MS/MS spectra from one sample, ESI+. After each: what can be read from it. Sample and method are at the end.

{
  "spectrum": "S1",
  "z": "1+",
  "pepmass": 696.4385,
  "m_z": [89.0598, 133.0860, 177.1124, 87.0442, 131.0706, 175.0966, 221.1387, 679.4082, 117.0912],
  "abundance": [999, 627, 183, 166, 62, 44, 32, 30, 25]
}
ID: [M+NH4]+ of C30H62O16, probably HO-PEG15-OH, OCCOCCOCCOCCOCCOCCOCCOCCOCCOCCOCCOCCOCCOCCOCCO. Likely class: Organooxygen compounds. Confidence 0.89. tR 292 s.
Fragment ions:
- 87.0442: C4H7O2+
- 89.0598: C4H9O2+
- 131.0706: C6H11O3+
- 133.0860: C6H13O3+
- 175.0966: C8H15O4+
- 177.1124: C8H17O4+
Ranked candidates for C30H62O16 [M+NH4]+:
- HO-PEG15-OH, OCCOCCOCCOCCOCCOCCOCCOCCOCCOCCOCCOCCOCCOCCOCCO (0.89)
- something else (0.11)

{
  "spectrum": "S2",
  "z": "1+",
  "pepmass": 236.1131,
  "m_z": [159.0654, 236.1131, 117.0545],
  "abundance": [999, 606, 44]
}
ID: [M+NH4]+ of C9H14O6; probably triacetin, CC(=O)OCC(COC(C)=O)OC(C)=O or a near isomer. Confidence 0.87. tR 284 s.
Fragment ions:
- 117.0545: C5H9O3+
- 159.0654: C7H11O4+
- 236.1131: precursor
Ranked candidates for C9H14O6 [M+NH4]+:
- triacetin, CC(=O)OCC(COC(C)=O)OC(C)=O (0.45)
- something else (0.55)

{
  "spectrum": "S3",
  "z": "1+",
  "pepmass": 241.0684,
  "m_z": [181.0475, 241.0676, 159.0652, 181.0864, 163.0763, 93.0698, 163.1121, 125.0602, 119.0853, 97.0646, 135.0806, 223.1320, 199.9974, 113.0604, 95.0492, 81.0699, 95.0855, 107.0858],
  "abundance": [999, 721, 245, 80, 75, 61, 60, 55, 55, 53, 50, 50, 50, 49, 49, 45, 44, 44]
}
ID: [M+Na]+ of C9H14O6; probably triacetin, CC(=O)OCC(COC(C)=O)OC(C)=O or a near isomer. Confidence 0.82. tR 298 s.
Fragment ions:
- 81.0699: C6H9+
- 93.0698: C7H9+
- 95.0492: C6H7O+
- 95.0855: C7H11+
- 97.0646: C6H9O+
- 113.0604: C6H9O2+
- 125.0602: C7H9O2+
- 159.0652: C7H11O4+
- 181.0475: C7H10NaO4+
- 241.0676: precursor
Ranked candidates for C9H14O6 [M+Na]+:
- triacetin, CC(=O)OCC(COC(C)=O)OC(C)=O (0.34)
- something else (0.66)

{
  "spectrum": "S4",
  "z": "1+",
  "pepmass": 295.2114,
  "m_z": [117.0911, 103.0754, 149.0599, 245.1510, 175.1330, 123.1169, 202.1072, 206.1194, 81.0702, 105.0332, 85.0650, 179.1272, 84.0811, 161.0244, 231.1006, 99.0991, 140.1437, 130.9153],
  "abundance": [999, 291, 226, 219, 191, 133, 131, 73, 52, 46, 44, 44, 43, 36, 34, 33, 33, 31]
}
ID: Ion C14H31O6+, likely [M+H]+ of C14H30O6; structure open. Confidence 0.72. tR 290 s.
Fragment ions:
- 81.0702: C6H9+
- 85.0650: C5H9O+
- 103.0754: C5H11O2+
- 105.0332: C7H5O+
- 117.0911: C6H13O2+
- 123.1169: C9H15+
- 175.1330: C9H19O3+
- 179.1272: C8H19O4+
Ranked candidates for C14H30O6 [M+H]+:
- 3,6,9,12,15,18-Hexaoxaicosane, CCOCCOCCOCCOCCOCCOCC (0.30)
- COCC(C)(CO)COCCOCC(C)(CO)COC (0.05)
- CC(O)COC(C)COCCOCC(C)OCC(C)O (0.03)
- something else (0.62)

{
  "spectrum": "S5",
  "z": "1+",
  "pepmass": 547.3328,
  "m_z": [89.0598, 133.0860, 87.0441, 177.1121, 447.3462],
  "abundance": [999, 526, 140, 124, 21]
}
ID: [M+H]+ of C24H50O13, probably dodecaethylene glycol, OCCOCCOCCOCCOCCOCCOCCOCCOCCOCCOCCOCCO. Likely class: Organooxygen compounds. Confidence 0.84. tR 265 s.
Fragment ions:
- 87.0441: C4H7O2+
- 89.0598: C4H9O2+
- 133.0860: C6H13O3+
- 177.1121: C8H17O4+
Ranked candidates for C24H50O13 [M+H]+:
- dodecaethylene glycol, OCCOCCOCCOCCOCCOCCOCCOCCOCCOCCOCCOCCO (0.84)
- something else (0.16)

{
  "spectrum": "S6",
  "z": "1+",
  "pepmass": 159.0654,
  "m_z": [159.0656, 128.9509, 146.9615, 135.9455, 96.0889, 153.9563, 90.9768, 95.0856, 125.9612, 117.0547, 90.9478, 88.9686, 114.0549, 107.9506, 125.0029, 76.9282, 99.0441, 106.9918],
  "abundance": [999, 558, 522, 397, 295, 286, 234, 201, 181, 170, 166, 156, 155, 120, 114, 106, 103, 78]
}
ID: Composition C7H11O4+; not identified further. This scan alone may not settle the call. Some main peaks are unassigned, so the spectrum may be mixed. tR 288 s.

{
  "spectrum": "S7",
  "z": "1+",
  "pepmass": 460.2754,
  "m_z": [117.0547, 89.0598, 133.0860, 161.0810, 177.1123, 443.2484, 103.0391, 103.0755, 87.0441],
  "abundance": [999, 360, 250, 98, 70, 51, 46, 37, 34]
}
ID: [M+NH4]+ of C19H38O11, probably COC(=O)COCCOCCOCCOCCOCCOCCOCCOCCO. Confidence 0.74. tR 274 s.
Fragment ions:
- 89.0598: C4H9O2+
- 103.0391: C4H7O3+
- 117.0547: C5H9O3+
- 133.0860: C6H13O3+
- 161.0810: C7H13O4+
- 177.1123: C8H17O4+
- 443.2484: C19H39O11+
Ranked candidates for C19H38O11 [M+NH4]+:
- COC(=O)COCCOCCOCCOCCOCCOCCOCCOCCO (0.74)
- O=C(O)CCOCCOCCOCCOCCOCCOCCOCCOCCO (0.05)
- something else (0.21)

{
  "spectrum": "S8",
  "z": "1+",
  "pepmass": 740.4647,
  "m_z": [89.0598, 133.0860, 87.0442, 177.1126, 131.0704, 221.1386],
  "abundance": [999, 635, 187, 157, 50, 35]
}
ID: [M+NH4]+ of C32H66O17, probably HO-PEG16-OH, OCCOCCOCCOCCOCCOCCOCCOCCOCCOCCOCCOCCOCCOCCOCCOCCO. Likely class: Organooxygen compounds. Confidence 0.84. tR 299 s.
Fragment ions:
- 87.0442: C4H7O2+
- 89.0598: C4H9O2+
- 131.0704: C6H11O3+
- 133.0860: C6H13O3+
- 177.1126: C8H17O4+
Ranked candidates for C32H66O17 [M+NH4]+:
- HO-PEG16-OH, OCCOCCOCCOCCOCCOCCOCCOCCOCCOCCOCCOCCOCCOCCOCCOCCO (0.84)
- something else (0.16)

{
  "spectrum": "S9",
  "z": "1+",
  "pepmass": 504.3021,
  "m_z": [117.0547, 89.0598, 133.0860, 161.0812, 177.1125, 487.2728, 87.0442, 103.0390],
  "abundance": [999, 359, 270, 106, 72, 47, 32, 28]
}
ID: [M+NH4]+ of C21H42O12, probably COC(=O)COCCOCCOCCOCCOCCOCCOCCOCCOCCO. Confidence 0.79. tR 286 s.
Fragment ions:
- 89.0598: C4H9O2+
- 117.0547: C5H9O3+
- 133.0860: C6H13O3+
- 161.0812: C7H13O4+
- 177.1125: C8H17O4+
Ranked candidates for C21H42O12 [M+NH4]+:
- COC(=O)COCCOCCOCCOCCOCCOCCOCCOCCOCCO (0.79)
- something else (0.21)

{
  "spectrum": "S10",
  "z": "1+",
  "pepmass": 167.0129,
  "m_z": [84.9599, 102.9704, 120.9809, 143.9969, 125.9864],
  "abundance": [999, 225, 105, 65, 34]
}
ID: Likely inorganic or metal-containing ion. Confidence 0.80. tR 270 s.

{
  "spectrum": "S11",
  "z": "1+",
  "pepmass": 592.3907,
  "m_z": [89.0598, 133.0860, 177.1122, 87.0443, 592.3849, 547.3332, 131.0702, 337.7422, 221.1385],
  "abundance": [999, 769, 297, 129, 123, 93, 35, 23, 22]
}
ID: Ion C26H58NO13+, likely [M+NH4]+ of C26H54O13; structure open. Likely class: Organooxygen compounds. Confidence 0.77. tR 266 s.
Fragment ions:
- 87.0443: C4H7O2+
- 89.0598: C4H9O2+
- 133.0860: C6H13O3+
- 177.1122: C8H17O4+
- 547.3332: C24H51O13+
- 592.3849: precursor
Ranked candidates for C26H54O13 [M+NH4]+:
- CCOCCOCCOCCOCCOCCOCCOCCOCCOCCOCCOCCOCCO (0.43)
- OCCOCCOCCOCCOCCOCCCCOCCOCCOCCOCCOCCOCCO (0.05)
- something else (0.52)

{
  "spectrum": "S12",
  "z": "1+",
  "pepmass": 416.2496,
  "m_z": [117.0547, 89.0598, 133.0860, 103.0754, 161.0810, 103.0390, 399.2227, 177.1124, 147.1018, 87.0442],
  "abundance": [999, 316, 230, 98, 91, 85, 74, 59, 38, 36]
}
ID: Tentatively COC(=O)COCCOCCOCCOCCOCCOCCOCCO (C17H34O10, [M+NH4]+). Likely class: Carboxylic acids and derivatives. Confidence 0.70. tR 259 s.
Fragment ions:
- 89.0598: C4H9O2+
- 103.0390: C4H7O3+
- 103.0754: C5H11O2+
- 117.0547: C5H9O3+
- 133.0860: C6H13O3+
- 161.0810: C7H13O4+
- 177.1124: C8H17O4+
- 399.2227: C17H35O10+
Ranked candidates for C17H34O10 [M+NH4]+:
- COC(=O)COCCOCCOCCOCCOCCOCCOCCO (0.70)
- O=C(O)CCOCCOCCOCCOCCOCCOCCOCCO (0.04)
- something else (0.26)

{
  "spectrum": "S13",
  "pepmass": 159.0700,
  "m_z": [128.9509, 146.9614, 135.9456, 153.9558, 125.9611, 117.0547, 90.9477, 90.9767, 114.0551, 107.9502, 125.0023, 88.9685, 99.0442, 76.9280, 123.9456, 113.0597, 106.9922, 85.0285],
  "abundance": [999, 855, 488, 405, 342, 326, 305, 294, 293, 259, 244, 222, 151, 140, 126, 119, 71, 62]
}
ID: Likely inorganic or metal-containing ion. This scan alone may not settle the call. Confidence 0.78. tR 277 s.

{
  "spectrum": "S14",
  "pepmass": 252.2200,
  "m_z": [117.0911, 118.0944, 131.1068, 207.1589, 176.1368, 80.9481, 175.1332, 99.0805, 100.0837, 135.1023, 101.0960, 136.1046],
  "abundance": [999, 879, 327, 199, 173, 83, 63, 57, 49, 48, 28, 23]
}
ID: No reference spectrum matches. No formula scored well. tR 272 s.

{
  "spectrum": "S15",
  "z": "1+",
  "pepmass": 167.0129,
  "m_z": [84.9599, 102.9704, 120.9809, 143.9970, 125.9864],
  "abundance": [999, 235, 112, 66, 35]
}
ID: Likely inorganic or metal-containing ion. Confidence 0.80. tR 326 s.

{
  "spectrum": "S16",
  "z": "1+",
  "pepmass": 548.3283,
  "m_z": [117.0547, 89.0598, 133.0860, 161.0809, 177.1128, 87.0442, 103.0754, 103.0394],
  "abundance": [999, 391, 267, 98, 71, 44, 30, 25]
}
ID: [M+NH4]+ of C23H46O13, probably COC(=O)COCCOCCOCCOCCOCCOCCOCCOCCOCCOCCO. Confidence 0.73. tR 296 s.
Fragment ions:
- 87.0442: C4H7O2+
- 89.0598: C4H9O2+
- 117.0547: C5H9O3+
- 133.0860: C6H13O3+
- 161.0809: C7H13O4+
- 177.1128: C8H17O4+
Ranked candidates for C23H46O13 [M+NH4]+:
- COC(=O)COCCOCCOCCOCCOCCOCCOCCOCCOCCOCCO (0.73)
- O=C(O)CCOCCOCCOCCOCCOCCOCCOCCOCCOCCOCCO (0.04)
- something else (0.23)

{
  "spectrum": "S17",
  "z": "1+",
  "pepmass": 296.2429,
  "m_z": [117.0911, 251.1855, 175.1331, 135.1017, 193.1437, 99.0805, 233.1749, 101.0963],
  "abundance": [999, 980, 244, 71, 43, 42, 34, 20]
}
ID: Tentatively CCOCC(C)OCC(C)OCC(C)OCC(C)O (C14H30O5, [M+NH4]+). Confidence 0.62. tR 273 s.
Fragment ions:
- 99.0805: C6H11O+
- 117.0911: C6H13O2+
- 135.1017: C6H15O3+
- 193.1437: C9H21O4+
- 251.1855: C12H27O5+
Ranked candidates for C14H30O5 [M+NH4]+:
- CCOCC(C)OCC(C)OCC(C)OCC(C)O (0.62)
- 2-[2-[2-(2-ethoxypropoxy)propoxy]propoxy]propan-1-ol, CCOC(C)COC(C)COC(C)COC(C)CO (0.06)
- something else (0.32)

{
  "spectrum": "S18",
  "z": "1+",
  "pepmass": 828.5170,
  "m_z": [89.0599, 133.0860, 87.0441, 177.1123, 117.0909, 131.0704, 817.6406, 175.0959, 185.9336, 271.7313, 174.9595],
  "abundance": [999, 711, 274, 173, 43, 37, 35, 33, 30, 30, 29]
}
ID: Tentatively OCCOCCOCCOCCOCCOCCOCCOCCOCCOCCOCCOCCOCCOCCOCCOCCOCCOCCO (C36H74O19, [M+NH4]+). Confidence 0.70. tR 312 s.
Fragment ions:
- 87.0441: C4H7O2+
- 89.0599: C4H9O2+
- 117.0909: C6H13O2+
- 133.0860: C6H13O3+
- 177.1123: C8H17O4+
Ranked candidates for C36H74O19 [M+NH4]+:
- OCCOCCOCCOCCOCCOCCOCCOCCOCCOCCOCCOCCOCCOCCOCCOCCOCCOCCO (0.70)
- something else (0.30)

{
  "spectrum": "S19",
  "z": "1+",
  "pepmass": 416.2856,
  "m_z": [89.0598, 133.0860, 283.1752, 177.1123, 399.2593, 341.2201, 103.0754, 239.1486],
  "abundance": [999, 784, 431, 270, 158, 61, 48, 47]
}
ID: Ion C18H42NO9+, likely [M+NH4]+ of C18H38O9; structure open. Confidence 0.80. tR 269 s.
Fragment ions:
- 89.0598: C4H9O2+
- 103.0754: C5H11O2+
- 133.0860: C6H13O3+
- 177.1123: C8H17O4+
- 239.1486: C10H23O6+
- 283.1752: C12H27O7+
- 399.2593: C18H39O9+
Ranked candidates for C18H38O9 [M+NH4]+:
- 3,6,9,12,15,18,21,24-octaoxahexacosan-1-ol, CCOCCOCCOCCOCCOCCOCCOCCOCCO (0.41)
- something else (0.59)

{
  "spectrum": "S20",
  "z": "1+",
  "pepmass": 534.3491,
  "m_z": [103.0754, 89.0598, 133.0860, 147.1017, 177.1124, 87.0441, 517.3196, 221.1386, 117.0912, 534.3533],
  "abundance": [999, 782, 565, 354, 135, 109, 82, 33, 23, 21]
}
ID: [M+NH4]+ of C23H48O12, probably COCCOCCOCCOCCOCCOCCOCCOCCOCCOCCOCCO. Confidence 0.77. tR 289 s.
Fragment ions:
- 87.0441: C4H7O2+
- 89.0598: C4H9O2+
- 103.0754: C5H11O2+
- 133.0860: C6H13O3+
- 147.1017: C7H15O3+
- 177.1124: C8H17O4+
- 534.3533: precursor
Ranked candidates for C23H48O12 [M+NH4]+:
- COCCOCCOCCOCCOCCOCCOCCOCCOCCOCCOCCO (0.77)
- something else (0.23)

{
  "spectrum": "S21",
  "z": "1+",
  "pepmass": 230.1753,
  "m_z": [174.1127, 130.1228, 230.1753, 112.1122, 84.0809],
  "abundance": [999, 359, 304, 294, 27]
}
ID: [M+H]+ of C12H23NO3, probably Icaridin, CCC(C)OC(=O)N1CCCCC1CCO. Likely class: Piperidines. Confidence 0.81. tR 280 s.
Fragment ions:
- 112.1122: C7H14N+
- 130.1228: C7H16NO+
- 174.1127: C8H16NO3+
- 230.1753: precursor
Ranked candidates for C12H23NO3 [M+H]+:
- Icaridin, CCC(C)OC(=O)N1CCCCC1CCO (0.81)
- something else (0.19)

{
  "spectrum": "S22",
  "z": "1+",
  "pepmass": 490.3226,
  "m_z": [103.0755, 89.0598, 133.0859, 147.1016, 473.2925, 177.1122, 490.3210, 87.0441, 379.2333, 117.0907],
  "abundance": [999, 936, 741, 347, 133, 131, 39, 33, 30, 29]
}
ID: [M+NH4]+ of C21H44O11, probably COCCOCCOCCOCCOCCOCCOCCOCCOCCOCCO. Confidence 0.75. tR 279 s.
Fragment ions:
- 89.0598: C4H9O2+
- 103.0755: C5H11O2+
- 133.0859: C6H13O3+
- 147.1016: C7H15O3+
- 177.1122: C8H17O4+
- 490.3210: precursor
Ranked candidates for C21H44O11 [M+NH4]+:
- COCCOCCOCCOCCOCCOCCOCCOCCOCCOCCO (0.75)
- something else (0.25)

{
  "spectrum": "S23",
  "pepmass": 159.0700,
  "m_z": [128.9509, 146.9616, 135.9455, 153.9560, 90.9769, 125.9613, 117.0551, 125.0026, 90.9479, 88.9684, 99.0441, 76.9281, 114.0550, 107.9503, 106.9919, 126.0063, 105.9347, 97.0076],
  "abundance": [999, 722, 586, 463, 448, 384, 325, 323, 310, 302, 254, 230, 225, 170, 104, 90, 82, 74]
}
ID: Likely inorganic or metal-containing ion. This scan alone may not settle the call. Confidence 0.78. tR 305 s.

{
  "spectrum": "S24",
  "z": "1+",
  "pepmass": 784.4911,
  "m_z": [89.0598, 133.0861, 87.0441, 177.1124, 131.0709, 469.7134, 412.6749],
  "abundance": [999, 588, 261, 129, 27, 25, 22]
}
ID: [M+NH4]+ of C34H70O18, probably HO-PEG17-OH, OCCOCCOCCOCCOCCOCCOCCOCCOCCOCCOCCOCCOCCOCCOCCOCCOCCO. Confidence 0.87. tR 306 s.
Fragment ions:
- 87.0441: C4H7O2+
- 89.0598: C4H9O2+
- 133.0861: C6H13O3+
- 177.1124: C8H17O4+
Ranked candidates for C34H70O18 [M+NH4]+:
- HO-PEG17-OH, OCCOCCOCCOCCOCCOCCOCCOCCOCCOCCOCCOCCOCCOCCOCCOCCOCCO (0.87)
- something else (0.13)

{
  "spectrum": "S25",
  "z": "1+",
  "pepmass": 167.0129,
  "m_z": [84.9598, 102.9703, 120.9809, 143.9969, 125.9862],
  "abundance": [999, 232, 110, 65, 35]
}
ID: Likely inorganic or metal-containing ion. Confidence 0.80. tR 293 s.

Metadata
Source given for the study: environmental samples
Instrument: Q Exactive
Setting: coral reef, Moorea
Material: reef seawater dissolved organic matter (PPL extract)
Extract: solid-phase extraction (PPL)
Study: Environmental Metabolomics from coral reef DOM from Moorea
